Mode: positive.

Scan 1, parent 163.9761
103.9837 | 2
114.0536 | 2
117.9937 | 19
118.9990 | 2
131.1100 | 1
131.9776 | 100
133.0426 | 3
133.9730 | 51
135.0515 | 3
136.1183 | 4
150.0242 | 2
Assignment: Likely inorganic or metal-containing ion. This scan alone may not settle the call. Retention time: 1038 s.

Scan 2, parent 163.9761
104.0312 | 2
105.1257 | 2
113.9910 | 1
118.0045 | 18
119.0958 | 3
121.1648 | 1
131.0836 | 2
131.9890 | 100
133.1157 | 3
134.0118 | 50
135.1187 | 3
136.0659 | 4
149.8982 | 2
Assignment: Likely inorganic or metal-containing ion. This scan alone may not settle the call. Retention time: 1039 s.

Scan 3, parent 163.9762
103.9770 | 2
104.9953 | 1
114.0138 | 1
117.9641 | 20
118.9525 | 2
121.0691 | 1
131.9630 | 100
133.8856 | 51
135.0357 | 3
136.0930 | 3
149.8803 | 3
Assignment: Probably not a sample metabolite as such: iron adduct ion, FeC3H8O4+. This scan alone may not settle the call. Retention time: 1040 s.

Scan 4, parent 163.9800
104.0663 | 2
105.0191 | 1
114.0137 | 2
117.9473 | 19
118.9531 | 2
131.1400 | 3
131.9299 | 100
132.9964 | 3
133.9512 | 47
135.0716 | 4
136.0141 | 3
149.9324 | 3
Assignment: Likely inorganic or metal-containing ion. This scan alone may not settle the call. Retention time: 1042 s.

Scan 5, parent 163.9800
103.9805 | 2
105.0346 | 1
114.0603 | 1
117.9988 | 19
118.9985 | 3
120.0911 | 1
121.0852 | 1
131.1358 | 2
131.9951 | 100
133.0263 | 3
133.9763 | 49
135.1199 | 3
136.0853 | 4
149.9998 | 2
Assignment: Likely inorganic or metal-containing ion. This scan alone may not settle the call. Retention time: 1043 s.

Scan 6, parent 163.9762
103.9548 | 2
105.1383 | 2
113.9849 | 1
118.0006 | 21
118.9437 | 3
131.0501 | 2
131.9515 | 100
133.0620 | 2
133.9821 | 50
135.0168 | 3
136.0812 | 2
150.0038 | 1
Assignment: Likely inorganic or metal-containing ion. This scan alone may not settle the call. Retention time: 1044 s.

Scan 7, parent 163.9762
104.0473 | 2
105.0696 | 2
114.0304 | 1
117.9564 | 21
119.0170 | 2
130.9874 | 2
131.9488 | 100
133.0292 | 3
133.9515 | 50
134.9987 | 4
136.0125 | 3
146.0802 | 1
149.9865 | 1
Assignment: Likely inorganic or metal-containing ion. This scan alone may not settle the call. Retention time: 1045 s.

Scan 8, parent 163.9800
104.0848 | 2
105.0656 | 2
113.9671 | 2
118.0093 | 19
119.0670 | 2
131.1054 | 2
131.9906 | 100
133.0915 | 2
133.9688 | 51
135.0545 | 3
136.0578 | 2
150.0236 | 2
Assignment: Likely inorganic or metal-containing ion. This scan alone may not settle the call. Retention time: 1046 s.

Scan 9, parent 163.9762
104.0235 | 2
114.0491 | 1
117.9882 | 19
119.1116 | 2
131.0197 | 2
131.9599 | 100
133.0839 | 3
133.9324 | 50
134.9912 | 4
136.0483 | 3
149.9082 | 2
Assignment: Probably not a sample metabolite as such: iron adduct ion, FeC3H8O4+. This scan alone may not settle the call. Retention time: 1047 s.

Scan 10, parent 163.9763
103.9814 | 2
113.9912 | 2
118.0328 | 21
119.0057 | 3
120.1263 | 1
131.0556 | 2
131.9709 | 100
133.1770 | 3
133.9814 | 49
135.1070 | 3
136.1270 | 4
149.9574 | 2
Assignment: Likely inorganic or metal-containing ion. This scan alone may not settle the call. Retention time: 1048 s.

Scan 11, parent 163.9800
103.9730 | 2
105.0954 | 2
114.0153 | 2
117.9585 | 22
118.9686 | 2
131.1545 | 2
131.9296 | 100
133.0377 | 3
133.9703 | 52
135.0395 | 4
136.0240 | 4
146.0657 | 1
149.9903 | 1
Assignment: Likely inorganic or metal-containing ion. This scan alone may not settle the call. Retention time: 1049 s.

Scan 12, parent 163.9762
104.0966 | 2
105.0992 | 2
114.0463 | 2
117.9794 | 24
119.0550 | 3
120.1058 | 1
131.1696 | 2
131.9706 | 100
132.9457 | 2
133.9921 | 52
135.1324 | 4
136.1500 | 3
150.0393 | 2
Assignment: Likely inorganic or metal-containing ion. This scan alone may not settle the call. Retention time: 1050 s.

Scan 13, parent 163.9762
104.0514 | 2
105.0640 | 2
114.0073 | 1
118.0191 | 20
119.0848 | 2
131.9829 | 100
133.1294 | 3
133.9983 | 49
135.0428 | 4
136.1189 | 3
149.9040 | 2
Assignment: Likely inorganic or metal-containing ion. This scan alone may not settle the call. Retention time: 1051 s.

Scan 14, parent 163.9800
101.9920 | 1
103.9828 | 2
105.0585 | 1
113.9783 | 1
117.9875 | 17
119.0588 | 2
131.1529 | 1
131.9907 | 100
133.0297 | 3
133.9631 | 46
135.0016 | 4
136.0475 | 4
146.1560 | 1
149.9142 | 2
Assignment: Probably not a sample metabolite as such: chromium adduct ion, CrC5H6NO2+. This scan alone may not settle the call. Retention time: 1052 s.

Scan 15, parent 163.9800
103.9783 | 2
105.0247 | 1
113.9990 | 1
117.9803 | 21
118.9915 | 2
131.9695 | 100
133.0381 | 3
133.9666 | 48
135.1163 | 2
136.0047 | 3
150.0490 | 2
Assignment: Likely inorganic or metal-containing ion. This scan alone may not settle the call. Retention time: 1053 s.

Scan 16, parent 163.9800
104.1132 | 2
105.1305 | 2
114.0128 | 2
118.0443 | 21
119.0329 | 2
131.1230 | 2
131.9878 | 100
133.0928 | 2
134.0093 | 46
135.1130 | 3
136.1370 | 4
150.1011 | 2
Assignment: Likely inorganic or metal-containing ion. This scan alone may not settle the call. Retention time: 1054 s.

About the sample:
Species: Homo sapiens
Mass spectrometer: LTQ Orbitrap Velos (Thermo Scientific)
Material: maternal plasma
Study: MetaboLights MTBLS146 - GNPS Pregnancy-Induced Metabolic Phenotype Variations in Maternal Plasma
